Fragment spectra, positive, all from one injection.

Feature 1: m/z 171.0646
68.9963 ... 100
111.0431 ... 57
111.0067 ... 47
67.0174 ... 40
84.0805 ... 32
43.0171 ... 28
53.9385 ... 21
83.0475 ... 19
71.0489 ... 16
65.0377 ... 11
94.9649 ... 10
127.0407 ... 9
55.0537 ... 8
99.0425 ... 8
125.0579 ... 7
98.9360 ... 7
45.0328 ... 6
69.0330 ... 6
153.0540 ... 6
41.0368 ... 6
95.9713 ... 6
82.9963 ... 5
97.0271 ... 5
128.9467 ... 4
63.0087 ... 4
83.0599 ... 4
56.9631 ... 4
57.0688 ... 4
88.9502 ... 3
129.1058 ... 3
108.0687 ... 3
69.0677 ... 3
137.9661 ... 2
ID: Precursor loses C2H4O2 to 111.0431. Fragments with one fitting formula: 55.0537 C4H7+, 45.0328 C2H5O+, 43.0171 C2H3O+, 41.0368 C3H5+. Formula: undetermined. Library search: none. RT 37 s.

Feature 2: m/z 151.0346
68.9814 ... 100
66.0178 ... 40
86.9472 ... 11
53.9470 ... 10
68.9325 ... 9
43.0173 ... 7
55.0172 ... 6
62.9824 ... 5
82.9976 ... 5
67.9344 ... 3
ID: Reads as inorganic or metal-containing ion. Estimated probability 0.80. RT 122 s.

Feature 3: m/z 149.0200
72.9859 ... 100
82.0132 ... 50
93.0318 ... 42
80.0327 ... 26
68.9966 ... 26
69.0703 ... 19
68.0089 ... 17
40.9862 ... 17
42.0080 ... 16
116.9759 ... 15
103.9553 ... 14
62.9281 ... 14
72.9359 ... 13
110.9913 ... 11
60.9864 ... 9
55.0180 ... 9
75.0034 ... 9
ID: Composition C6H6NaO3+; not identified further. Another ion of the same compound would help confirm this. Much of the strong signal is not assigned to this ion. RT 47 s.

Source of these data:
Organism: Penicillium atrosanguineum
Instrument: 6545 Q-TOF LC/MS
Preparation in this study: Cultures grown 11 days at 25 C, extracted with methanol or diluted in acetonitrile, analysed by LC-MS on an Agilent 6545 Q-TOF.
Genotype: wild type
Medium: PDB Difco
Extract: methanol 1:1
Strain: 34669
Time: 11 days
Data set: Phoenicin switch: Penicillium atrosanguineum on various growth media dataset 2
